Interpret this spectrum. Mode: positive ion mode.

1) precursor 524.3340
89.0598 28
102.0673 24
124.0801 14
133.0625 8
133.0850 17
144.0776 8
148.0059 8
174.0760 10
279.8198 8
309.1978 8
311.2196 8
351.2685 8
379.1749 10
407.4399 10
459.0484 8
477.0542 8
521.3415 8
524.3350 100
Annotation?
Fragments with one fitting formula: 89.0598 C4H9O2+. No confident formula. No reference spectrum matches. It comes off at 4.2 min.

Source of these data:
Source: Homo sapiens
Mass spectrometer: maXis impact HD
Study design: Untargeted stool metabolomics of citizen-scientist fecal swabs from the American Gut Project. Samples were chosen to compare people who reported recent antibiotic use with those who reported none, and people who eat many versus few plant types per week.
Material: stool (fecal swab)
Method: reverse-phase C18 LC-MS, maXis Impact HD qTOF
Extract: 90% ethanol-water
Title: American Gut Phase 1 - Metabolomics
